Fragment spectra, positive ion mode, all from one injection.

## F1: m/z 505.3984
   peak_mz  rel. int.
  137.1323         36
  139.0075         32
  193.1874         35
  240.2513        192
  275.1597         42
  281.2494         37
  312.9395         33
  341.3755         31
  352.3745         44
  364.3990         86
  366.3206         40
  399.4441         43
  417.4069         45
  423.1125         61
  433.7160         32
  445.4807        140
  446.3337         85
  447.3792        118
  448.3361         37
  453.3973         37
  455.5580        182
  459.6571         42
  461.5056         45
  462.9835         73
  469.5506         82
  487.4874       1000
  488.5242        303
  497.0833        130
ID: Tentative composition C30H53N2O4+. This scan alone may not settle the call. It comes off at 60.1 min.

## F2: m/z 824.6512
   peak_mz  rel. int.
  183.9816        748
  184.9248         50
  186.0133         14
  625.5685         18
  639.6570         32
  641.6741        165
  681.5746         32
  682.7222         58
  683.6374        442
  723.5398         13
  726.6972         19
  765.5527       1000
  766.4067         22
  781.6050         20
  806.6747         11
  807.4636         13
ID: Tentative composition C48H91NO7P+. It comes off at 60.2 min.

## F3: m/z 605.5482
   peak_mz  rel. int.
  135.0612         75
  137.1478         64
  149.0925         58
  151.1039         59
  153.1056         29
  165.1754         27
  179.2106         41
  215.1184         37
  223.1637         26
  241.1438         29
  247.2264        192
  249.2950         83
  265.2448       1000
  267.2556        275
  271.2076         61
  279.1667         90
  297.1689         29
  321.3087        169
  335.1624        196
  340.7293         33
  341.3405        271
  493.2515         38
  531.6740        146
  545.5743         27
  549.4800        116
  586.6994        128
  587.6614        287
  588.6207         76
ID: Tentative composition C39H73O4+. This scan alone may not settle the call. It comes off at 60.0 min.

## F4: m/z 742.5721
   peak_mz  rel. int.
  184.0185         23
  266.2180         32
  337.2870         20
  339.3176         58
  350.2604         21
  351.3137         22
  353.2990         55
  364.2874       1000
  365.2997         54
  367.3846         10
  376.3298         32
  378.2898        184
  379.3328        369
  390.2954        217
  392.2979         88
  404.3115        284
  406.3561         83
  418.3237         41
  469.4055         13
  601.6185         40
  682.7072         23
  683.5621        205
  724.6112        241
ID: Tentative composition C42H81NO7P+. This scan alone may not settle the call. It comes off at 59.8 min.

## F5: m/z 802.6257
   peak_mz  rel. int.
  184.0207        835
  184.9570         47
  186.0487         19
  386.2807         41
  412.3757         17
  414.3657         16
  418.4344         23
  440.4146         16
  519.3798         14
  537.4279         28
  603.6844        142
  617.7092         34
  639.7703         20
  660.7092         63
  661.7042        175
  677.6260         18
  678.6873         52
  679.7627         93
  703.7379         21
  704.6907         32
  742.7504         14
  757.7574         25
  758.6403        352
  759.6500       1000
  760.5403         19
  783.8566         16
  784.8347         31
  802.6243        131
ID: Tentative composition C45H89NO8P+. This scan alone may not settle the call. It comes off at 59.8 min.

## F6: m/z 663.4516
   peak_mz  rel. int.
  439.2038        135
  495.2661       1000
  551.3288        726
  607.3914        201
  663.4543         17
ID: Likely Tris(2,4-di-tert-butylphenyl)phosphate, CC(C)(C)c1ccc(OP(=O)(Oc2ccc(C(C)(C)C)cc2C(C)(C)C)Oc2ccc(C(C)(C)C)cc2C(C)(C)C)c(C(C)(C)C)c1 or a close isomer (C42H63O4P, [M+H]+). Estimated probability 0.75. It comes off at 59.9 min.
Candidates for C42H63O4P [M+H]+, with the chance of each: Tris(2,4-di-tert-butylphenyl)phosphate, CC(C)(C)c1ccc(OP(=O)(Oc2ccc(C(C)(C)C)cc2C(C)(C)C)Oc2ccc(C(C)(C)C)cc2C(C)(C)C)c(C(C)(C)C)c1 0.40; tris(3,5-ditert-butylphenyl) phosphate, CC(C)(C)c1cc(OP(=O)(Oc2cc(C(C)(C)C)cc(C(C)(C)C)c2)Oc2cc(C(C)(C)C)cc(C(C)(C)C)c2)cc(C(C)(C)C)c1 0.04; other 0.56
Fragment ions: m/z 439.2038 C26H32O4P+; m/z 495.2661 C30H40O4P+; m/z 551.3288 C34H48O4P+; m/z 607.3914 C38H56O4P+ (C4H8 lost); m/z 663.4543 C42H64O4P+ precursor

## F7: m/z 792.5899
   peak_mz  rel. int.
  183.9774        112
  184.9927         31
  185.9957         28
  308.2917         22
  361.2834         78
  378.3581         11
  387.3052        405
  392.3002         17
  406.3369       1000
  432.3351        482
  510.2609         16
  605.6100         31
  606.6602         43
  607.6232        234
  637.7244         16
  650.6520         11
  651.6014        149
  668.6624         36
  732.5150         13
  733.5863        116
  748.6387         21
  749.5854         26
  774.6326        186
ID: Tentative composition C46H83NO7P+. This scan alone may not settle the call. Estimated probability 0.78. It comes off at 60.0 min.
Fragment ions: m/z 387.3052 C29H39+

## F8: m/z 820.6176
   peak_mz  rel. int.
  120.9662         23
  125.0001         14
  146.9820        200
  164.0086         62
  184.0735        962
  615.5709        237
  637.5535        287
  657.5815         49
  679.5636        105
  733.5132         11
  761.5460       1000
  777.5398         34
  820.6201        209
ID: Tentative composition C46H88NNaO7P+. This ion alone may not settle the call. Estimated probability 0.50. It comes off at 60.1 min.
Fragment ions: m/z 146.9820 C2H5NaO4P+; m/z 164.0086 C2H8NNaO4P+; m/z 761.5460 C43H79NaO7P+ (C3H9N lost); m/z 820.6201 C46H88NNaO7P+ precursor

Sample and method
Source: Homo sapiens
Instrument: LTQ Orbitrap Velos
Treatment: icMERS-CoV infection
Time: 3 hours
Method: lipidomics, positive mode
Material: Calu-3 2B4 cells
Title: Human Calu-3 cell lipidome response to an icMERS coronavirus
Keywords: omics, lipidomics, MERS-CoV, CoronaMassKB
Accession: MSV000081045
